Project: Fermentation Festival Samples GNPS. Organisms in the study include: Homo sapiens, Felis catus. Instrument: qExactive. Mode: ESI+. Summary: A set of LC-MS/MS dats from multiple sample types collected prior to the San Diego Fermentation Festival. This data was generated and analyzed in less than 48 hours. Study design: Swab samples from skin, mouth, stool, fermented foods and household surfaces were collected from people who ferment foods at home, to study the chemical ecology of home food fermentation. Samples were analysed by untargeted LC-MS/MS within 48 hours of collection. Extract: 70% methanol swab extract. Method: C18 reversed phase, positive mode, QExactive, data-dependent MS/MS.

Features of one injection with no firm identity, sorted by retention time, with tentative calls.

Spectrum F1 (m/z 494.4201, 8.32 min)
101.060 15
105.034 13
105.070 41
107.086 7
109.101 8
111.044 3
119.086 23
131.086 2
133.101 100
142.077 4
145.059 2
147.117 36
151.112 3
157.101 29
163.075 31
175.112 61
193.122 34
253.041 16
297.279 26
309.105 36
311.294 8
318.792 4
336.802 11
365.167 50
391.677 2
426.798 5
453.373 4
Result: By mass alone: 157.101 C12H13+, 147.117 C11H15+, 133.101 C10H13+, 119.086 C9H11+, 109.101 C8H13+, 107.086 C8H11+, 105.070 C8H9+, 101.060 C5H9O2+.

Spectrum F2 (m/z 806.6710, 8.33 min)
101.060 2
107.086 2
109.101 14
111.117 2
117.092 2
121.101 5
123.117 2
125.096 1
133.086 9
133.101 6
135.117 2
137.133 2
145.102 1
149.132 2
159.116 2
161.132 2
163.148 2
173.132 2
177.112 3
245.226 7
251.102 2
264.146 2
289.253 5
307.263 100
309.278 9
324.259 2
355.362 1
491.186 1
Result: By mass alone: 133.101 C10H13+, 133.086 C6H13O3+, 109.101 C8H13+.

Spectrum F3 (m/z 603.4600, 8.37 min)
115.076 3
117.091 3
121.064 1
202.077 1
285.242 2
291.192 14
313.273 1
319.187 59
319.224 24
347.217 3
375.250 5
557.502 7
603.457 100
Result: By mass alone: 117.091 C6H13O2+, 115.076 C6H11O2+.

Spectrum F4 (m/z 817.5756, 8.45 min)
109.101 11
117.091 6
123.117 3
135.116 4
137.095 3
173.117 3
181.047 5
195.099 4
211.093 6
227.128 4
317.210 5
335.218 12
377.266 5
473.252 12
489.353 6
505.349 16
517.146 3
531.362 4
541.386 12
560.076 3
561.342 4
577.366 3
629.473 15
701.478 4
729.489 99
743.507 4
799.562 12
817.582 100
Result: By mass alone: 117.091 C6H13O2+, 109.101 C8H13+.

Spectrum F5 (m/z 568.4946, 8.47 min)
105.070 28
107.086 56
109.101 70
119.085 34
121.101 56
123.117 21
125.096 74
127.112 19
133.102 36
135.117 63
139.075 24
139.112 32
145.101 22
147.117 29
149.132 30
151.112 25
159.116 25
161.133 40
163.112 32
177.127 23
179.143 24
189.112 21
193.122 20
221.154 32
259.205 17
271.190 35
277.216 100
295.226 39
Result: By mass alone: 163.112 C11H15O+, 161.133 C12H17+, 159.116 C12H15+, 151.112 C10H15O+, 149.132 C11H17+, 147.117 C11H15+, 145.101 C11H13+, 139.112 C9H15O+, 135.117 C10H15+, 133.102 C10H13+, 127.112 C8H15O+, 125.096 C8H13O+, 123.117 C9H15+, 119.085 C9H11+, 109.101 C8H13+, 107.086 C8H11+, 105.070 C8H9+.

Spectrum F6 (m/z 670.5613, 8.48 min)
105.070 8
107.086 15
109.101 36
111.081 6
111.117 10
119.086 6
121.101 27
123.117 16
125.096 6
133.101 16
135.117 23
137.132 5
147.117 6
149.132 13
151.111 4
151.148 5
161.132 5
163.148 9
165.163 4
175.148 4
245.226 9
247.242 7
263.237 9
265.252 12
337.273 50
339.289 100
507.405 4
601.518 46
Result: By mass alone: 163.148 C12H19+, 161.132 C12H17+, 151.148 C11H19+, 149.132 C11H17+, 147.117 C11H15+, 135.117 C10H15+, 133.101 C10H13+, 125.096 C8H13O+, 123.117 C9H15+, 119.086 C9H11+, 111.117 C8H15+, 111.081 C7H11O+, 109.101 C8H13+, 107.086 C8H11+, 105.070 C8H9+.

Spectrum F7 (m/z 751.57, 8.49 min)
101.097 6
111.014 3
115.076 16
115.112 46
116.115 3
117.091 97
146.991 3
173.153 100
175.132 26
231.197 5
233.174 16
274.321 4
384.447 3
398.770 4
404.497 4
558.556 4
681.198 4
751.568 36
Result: By mass alone: 173.153 C10H21O2+, 117.091 C6H13O2+, 115.112 C7H15O+, 115.076 C6H11O2+, 101.097 C6H13O+.

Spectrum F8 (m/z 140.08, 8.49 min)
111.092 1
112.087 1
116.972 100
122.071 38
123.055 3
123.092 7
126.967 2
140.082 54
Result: By mass alone: 122.071 C6H8N3+.

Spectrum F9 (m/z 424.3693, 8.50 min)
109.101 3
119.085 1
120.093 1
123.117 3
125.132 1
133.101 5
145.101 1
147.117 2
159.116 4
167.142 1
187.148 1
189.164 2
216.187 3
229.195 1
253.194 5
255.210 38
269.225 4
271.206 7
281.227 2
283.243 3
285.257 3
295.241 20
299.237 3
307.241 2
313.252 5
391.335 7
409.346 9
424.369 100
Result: By mass alone: 159.116 C12H15+, 147.117 C11H15+, 133.101 C10H13+, 123.117 C9H15+, 109.101 C8H13+.

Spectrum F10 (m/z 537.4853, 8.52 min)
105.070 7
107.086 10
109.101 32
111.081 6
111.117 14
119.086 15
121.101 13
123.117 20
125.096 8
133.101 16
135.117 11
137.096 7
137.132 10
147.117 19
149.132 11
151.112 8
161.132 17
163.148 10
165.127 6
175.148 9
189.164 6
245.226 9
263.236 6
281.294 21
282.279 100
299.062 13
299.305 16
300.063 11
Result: By mass alone: 163.148 C12H19+, 161.132 C12H17+, 151.112 C10H15O+, 149.132 C11H17+, 147.117 C11H15+, 137.132 C10H17+, 137.096 C9H13O+, 135.117 C10H15+, 133.101 C10H13+, 125.096 C8H13O+, 123.117 C9H15+, 119.086 C9H11+, 111.117 C8H15+, 111.081 C7H11O+, 109.101 C8H13+, 107.086 C8H11+, 105.070 C8H9+.

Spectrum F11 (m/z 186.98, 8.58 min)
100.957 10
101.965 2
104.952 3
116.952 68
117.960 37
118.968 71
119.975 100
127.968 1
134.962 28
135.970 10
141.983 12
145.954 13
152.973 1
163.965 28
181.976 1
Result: Likely inorganic or metal-containing ion. (p = 0.80)

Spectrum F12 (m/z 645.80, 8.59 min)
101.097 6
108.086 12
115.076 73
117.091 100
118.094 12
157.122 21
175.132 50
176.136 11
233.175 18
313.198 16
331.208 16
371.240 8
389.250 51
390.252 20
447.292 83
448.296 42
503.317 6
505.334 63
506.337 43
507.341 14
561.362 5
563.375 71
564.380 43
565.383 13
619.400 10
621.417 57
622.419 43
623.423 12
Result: By mass alone: 157.122 C9H17O2+, 117.091 C6H13O2+, 115.076 C6H11O2+, 101.097 C6H13O+.

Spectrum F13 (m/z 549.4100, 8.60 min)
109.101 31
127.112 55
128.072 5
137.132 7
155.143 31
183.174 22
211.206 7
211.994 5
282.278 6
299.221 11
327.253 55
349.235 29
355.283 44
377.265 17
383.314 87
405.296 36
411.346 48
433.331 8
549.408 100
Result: By mass alone: 155.143 C10H19O+, 137.132 C10H17+, 127.112 C8H15O+, 109.101 C8H13+.

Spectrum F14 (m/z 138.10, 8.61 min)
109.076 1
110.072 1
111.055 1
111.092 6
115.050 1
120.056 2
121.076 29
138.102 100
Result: No confident match or formula.

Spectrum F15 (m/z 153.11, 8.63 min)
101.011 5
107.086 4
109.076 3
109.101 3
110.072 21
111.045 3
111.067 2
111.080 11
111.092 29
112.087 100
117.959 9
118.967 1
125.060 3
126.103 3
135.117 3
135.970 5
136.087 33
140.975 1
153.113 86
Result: Unassigned.

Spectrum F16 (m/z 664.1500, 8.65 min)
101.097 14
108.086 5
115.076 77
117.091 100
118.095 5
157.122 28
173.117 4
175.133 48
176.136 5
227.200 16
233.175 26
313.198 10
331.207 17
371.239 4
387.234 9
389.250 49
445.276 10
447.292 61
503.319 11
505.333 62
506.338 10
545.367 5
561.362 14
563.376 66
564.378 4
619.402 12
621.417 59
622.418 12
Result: By mass alone: 157.122 C9H17O2+, 117.091 C6H13O2+, 115.076 C6H11O2+, 101.097 C6H13O+.

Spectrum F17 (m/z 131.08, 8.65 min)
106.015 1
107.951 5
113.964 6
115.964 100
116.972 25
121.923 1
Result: Likely inorganic or metal-containing ion. (p = 0.80)

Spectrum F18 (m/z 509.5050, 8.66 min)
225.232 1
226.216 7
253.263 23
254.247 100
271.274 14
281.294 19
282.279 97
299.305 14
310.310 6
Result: Unassigned.

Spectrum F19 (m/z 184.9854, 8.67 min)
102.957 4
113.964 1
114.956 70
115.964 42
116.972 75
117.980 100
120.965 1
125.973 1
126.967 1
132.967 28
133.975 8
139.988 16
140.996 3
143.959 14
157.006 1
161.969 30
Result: Likely inorganic or metal-containing ion. (p = 0.80)
